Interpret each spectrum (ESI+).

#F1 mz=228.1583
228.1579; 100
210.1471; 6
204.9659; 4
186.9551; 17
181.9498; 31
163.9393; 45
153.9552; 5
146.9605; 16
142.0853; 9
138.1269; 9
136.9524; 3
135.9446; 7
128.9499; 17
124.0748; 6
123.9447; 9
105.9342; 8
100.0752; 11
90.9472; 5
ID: Precursor loses H2O to 210.1471. Tentative composition C12H22NO3+. This spectrum alone may not be enough to confirm it. Eluted at 106 s.

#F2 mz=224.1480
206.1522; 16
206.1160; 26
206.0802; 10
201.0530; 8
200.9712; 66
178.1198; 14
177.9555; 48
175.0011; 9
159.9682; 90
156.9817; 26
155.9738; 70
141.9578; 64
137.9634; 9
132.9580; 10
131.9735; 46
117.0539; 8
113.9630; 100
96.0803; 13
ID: Small ions: 96.0803 C6H10N+. Eluted at 112 s.

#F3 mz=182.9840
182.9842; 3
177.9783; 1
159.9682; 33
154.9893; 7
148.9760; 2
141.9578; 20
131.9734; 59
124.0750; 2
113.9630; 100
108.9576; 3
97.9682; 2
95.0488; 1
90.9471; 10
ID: Likely inorganic or metal-containing ion. (p = 0.80). Eluted at 111 s.

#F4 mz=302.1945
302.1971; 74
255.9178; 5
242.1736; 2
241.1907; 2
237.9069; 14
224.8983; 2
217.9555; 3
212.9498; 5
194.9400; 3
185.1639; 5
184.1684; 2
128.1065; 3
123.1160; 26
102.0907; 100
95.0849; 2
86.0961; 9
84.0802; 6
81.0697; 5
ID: Small ions: 123.1160 C9H15+, 102.0907 C5H12NO+, 86.0961 C5H12N+, 84.0802 C5H10N+. Candidate ion formulas, none certain: C15H28NO5+ (59% of fragment height). Eluted at 80 s.

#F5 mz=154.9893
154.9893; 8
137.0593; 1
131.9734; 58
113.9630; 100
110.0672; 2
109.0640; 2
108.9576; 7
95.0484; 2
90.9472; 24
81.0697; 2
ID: Likely inorganic or metal-containing ion. (p = 0.80). Eluted at 101 s.

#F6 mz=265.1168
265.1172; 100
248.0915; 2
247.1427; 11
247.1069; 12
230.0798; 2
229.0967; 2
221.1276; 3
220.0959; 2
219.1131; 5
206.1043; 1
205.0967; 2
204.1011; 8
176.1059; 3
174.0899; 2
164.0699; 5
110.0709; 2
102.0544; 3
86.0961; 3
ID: Precursor loses H2O to 247.1069, 2 H2O to 229.0967, CO2 to 221.1276, C2H4O2 to 205.0967. Likely formula C13H16N2O4 ([M+H]+, ion C13H17N2O4+). (p = 0.71). Eluted at 123 s.
Ranked candidates for C13H16N2O4 [M+H]+: 29% Phenylacetylglutamine, NC(=O)CCC(NC(=O)Cc1ccccc1)C(=O)O | 71% something else

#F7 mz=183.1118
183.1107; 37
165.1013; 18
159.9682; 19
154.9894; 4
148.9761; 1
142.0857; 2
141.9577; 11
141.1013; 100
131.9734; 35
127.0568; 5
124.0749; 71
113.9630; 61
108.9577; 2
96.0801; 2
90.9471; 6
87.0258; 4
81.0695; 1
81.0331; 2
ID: Precursor loses H2O to 165.1013, C2H2O to 141.1013. Likely formula C9H14N2O2 ([M+H]+, ion C9H15N2O2+). (p = 0.77). Eluted at 122 s.

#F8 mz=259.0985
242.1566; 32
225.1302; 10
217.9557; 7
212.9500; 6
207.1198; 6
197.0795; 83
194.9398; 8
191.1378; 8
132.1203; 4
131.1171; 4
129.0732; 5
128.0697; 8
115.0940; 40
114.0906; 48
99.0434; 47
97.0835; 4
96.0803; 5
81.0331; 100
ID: Small ions: 99.0434 C5H7O2+, 81.0331 C5H5O+. Eluted at 115 s.

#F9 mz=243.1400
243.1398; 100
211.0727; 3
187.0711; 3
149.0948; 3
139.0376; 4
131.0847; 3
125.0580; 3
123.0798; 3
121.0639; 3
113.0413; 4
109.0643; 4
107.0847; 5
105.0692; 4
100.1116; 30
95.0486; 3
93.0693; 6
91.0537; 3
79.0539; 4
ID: Small ions: 123.0798 C8H11O+, 109.0643 C7H9O+, 107.0847 C8H11+, 93.0693 C7H9+, 79.0539 C6H7+. Eluted at 105 s.

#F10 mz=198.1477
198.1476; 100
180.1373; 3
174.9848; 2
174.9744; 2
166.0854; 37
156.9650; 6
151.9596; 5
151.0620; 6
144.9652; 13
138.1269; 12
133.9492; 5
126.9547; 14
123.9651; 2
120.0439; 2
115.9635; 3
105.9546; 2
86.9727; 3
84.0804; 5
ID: Precursor loses C2H4O2 to 138.1269. Tentative composition C11H20NO2+. This ion alone may not settle the call. Eluted at 84 s.

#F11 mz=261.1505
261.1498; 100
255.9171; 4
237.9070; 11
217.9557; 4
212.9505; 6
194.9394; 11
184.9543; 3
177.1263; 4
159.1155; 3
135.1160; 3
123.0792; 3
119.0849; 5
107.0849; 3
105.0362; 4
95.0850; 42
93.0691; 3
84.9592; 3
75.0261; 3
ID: Small ions: 95.0850 C7H11+. Candidate ion formulas, none certain: C13H25O3S+ (63% of fragment height). Eluted at 86 s.

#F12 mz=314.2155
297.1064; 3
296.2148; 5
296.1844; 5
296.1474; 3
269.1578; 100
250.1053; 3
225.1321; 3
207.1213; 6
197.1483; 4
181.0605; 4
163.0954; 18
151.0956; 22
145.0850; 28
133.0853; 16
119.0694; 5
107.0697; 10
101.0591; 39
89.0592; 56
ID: Precursor loses C2H7N to 269.1578. Likely formula C13H28O7 ([M+NH4]+, ion C13H32NO7+). (p = 0.85). Eluted at 110 s.

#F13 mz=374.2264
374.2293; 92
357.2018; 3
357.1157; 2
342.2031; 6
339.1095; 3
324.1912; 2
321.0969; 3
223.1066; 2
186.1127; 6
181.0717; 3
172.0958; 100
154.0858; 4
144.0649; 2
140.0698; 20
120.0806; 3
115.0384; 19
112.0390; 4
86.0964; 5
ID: Small ions: 172.0958 C8H14NO3+, 140.0698 C7H10NO2+, 115.0384 C5H7O3+. Candidate ion formulas, none certain: C17H32N3O6+ (52% of fragment height). If right, neutral C17H31N3O6, [M+H]+. Eluted at 120 s.

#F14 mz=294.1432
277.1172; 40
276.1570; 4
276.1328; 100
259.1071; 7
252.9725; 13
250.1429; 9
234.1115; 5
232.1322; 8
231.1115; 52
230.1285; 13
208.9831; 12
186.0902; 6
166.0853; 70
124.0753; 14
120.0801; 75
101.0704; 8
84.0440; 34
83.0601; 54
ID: Precursor loses NH3 to 277.1172, H2O to 276.1328, CH2O2 + H2O to 230.1285. [M+H]+ of C14H19N3O4; a weak lead is Gln-Phe, NC(=O)CCC(N)C(=O)NC(Cc1ccccc1)C(=O)O or something close to it. Class: Carboxylic acids and derivatives. (p = 0.67). Eluted at 98 s.
Ranked candidates for C14H19N3O4 [M+H]+: 67% Gln-Phe, NC(=O)CCC(N)C(=O)NC(Cc1ccccc1)C(=O)O | 33% something else

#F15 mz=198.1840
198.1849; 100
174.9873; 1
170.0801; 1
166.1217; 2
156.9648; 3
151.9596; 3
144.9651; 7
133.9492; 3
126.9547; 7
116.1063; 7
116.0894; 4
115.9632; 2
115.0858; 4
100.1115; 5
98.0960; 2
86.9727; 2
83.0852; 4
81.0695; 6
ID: Likely formula C12H23NO ([M+H]+, ion C12H24NO+). Eluted at 116 s.

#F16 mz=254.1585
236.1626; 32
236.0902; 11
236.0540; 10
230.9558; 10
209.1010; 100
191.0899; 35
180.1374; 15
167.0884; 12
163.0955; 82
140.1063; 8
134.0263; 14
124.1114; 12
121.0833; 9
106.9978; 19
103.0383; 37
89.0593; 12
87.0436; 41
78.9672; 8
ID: Precursor loses C2H7N to 209.1010, C3H9NO2 to 163.0955. Likely formula C10H20O6 ([M+NH4]+, ion C10H24NO6+). (p = 0.80). Eluted at 91 s.

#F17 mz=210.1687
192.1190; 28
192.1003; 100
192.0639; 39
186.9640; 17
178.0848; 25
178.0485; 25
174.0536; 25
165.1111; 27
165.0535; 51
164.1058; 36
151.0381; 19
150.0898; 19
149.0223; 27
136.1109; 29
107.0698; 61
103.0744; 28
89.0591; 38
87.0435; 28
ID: Precursor loses C2H7N to 165.1111. Small ions: 165.1111 C7H17O4+, 107.0698 C4H11O3+. Eluted at 112 s.

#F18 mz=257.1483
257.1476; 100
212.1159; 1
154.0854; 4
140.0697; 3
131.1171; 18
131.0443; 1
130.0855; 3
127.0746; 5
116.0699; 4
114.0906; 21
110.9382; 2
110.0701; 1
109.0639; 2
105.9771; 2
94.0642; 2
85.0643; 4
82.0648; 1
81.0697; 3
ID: Small ions: 131.1171 C6H15N2O+, 127.0746 C7H11O2+, 116.0699 C5H10NO2+, 114.0906 C6H12NO+, 85.0643 C5H9O+. Candidate ion formulas, none certain: C12H21N2O4+ (87% of fragment height). If right, neutral C12H20N2O4, [M+H]+. Eluted at 83 s.

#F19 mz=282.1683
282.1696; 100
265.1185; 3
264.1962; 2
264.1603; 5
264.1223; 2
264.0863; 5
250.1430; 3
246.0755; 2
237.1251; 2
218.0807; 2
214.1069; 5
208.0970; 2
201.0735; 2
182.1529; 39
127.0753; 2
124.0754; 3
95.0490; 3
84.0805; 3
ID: Precursor loses C5H8 to 214.1069. Likely formula C15H23NO4 ([M+H]+, ion C15H24NO4+). A better scan would help confirm this. (p = 0.78). Eluted at 123 s.

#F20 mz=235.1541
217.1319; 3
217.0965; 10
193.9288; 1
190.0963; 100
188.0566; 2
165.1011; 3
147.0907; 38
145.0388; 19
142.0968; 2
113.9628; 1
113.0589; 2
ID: Precursor loses C2H7N to 190.0963. Small ions: 147.0907 C9H11N2+. Candidate ion formulas, none certain: C12H19N4O+ (58% of fragment height). Eluted at 113 s.

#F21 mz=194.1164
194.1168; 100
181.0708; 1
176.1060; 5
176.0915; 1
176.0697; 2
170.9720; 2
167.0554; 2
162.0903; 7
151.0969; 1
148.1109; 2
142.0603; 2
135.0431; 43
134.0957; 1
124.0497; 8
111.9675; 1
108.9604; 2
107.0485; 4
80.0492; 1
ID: Precursor loses H2O to 176.1060, CH4O to 162.0903, C3H9N to 135.0431. Likely formula C11H15NO2 ([M+H]+, ion C11H16NO2+). (p = 0.74). Eluted at 122 s.

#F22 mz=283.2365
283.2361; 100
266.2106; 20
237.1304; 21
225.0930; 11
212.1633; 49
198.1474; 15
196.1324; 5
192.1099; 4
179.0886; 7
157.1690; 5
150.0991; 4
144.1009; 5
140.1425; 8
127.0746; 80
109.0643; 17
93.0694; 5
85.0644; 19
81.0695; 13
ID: Precursor loses NH3 to 266.2106. Tentative composition C16H31N2O2+. (p = 0.83). Eluted at 99 s.

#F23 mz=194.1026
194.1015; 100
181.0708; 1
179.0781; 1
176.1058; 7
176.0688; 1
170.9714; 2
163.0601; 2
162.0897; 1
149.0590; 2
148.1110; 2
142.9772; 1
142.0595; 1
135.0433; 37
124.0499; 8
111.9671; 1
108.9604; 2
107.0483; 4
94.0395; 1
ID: Tentative composition C8H12N5O+. A better scan would help confirm this. Eluted at 90 s.

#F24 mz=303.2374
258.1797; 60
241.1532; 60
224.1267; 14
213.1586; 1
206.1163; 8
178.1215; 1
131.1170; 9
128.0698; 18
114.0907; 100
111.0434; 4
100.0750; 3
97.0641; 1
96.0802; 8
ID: Precursor loses C2H7N to 258.1797. Small ions: 131.1170 C6H15N2O+, 128.0698 C6H10NO2+, 114.0907 C6H12NO+, 96.0802 C6H10N+. Candidate ion formulas, none certain: C14H31N4O3+ (71% of fragment height). Eluted at 112 s.

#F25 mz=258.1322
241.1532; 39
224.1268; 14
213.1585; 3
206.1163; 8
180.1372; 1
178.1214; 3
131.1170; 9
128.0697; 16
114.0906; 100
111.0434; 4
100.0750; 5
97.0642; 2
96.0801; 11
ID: Precursor loses C6H10O5 to 96.0801. Small ions: 128.0697 C6H10NO2+, 114.0906 C6H12NO+, 100.0750 C5H10NO+, 96.0801 C6H10N+. Eluted at 111 s.

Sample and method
Source given for the study: environmental samples
Mass spectrometer: Q Exactive
Preparation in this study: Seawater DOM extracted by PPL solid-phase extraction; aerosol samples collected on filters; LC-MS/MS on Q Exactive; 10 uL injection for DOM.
Extract: PPL solid-phase extraction
Setting: BEAST 2018 mesocosm experiment
Material: seawater dissolved organic matter
Bloom: 3
Title: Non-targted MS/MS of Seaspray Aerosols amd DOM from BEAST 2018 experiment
Tags: DOM, Seaspray, Aerosol
Repository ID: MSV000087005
